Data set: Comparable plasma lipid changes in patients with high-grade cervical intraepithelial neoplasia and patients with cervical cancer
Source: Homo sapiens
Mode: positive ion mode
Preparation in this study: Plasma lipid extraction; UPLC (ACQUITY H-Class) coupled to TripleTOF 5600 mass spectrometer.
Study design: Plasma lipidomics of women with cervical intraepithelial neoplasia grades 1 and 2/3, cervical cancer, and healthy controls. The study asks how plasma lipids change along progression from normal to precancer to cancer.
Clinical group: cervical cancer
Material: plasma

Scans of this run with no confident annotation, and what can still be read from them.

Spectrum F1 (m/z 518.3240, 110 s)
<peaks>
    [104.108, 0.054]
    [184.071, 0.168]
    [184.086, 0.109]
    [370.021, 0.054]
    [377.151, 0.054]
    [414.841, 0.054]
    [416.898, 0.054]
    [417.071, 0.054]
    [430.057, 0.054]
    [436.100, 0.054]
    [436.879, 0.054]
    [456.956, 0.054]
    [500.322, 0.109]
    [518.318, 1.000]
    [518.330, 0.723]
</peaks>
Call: Likely the lipid LPC 18:3 (C26H48NO7P, [M+H]+).

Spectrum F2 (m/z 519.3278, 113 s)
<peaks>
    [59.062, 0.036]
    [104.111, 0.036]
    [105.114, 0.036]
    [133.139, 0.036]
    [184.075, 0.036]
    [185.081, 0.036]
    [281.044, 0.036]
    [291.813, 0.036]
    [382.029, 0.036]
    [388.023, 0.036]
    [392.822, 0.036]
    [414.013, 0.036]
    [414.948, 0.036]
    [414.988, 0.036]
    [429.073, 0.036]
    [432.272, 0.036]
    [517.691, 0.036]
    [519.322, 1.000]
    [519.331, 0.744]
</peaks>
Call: Ion formula probably C26H49NO7P+. What was isolated is the M+1 isotope of that ion.

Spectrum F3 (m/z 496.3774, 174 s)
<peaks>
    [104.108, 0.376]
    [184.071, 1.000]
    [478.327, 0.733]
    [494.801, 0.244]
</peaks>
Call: Ion formula probably C25H55NO6P+.

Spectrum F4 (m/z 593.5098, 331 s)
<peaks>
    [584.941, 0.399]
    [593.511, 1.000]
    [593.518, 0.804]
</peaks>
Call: Likely inorganic or metal-containing ion. A better scan would help confirm this. Estimated probability 0.78.

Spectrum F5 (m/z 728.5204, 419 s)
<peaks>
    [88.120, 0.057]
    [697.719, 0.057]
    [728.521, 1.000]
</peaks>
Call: Ion formula probably C40H75NO8P+. A better scan would help confirm this.

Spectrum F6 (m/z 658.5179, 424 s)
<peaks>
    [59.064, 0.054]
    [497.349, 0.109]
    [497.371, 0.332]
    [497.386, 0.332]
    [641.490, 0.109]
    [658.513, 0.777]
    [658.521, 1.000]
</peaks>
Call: Ion formula probably C37H73NO6P+. Another ion of the same compound would help confirm this.

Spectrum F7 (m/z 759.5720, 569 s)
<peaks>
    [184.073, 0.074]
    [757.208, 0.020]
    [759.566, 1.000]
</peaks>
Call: Ion formula probably C42H81NO8P+. What was isolated is the M+1 isotope of that ion.

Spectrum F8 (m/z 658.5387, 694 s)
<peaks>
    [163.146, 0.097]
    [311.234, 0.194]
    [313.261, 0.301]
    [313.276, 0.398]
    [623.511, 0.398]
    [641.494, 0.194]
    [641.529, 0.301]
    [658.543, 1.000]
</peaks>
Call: Ion formula probably C41H72NO5+.

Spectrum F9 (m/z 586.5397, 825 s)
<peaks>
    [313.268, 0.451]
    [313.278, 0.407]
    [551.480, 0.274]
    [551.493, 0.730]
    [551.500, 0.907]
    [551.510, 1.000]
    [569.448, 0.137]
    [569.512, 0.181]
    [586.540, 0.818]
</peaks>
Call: Ion formula probably C35H72NO5+. A better scan would help confirm this.

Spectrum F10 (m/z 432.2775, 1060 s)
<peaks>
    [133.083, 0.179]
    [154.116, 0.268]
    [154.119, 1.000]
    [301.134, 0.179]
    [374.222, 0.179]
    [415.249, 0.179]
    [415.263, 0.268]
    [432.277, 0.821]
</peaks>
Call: Ion formula probably C18H42NO10+. This spectrum alone may not be enough to confirm it.
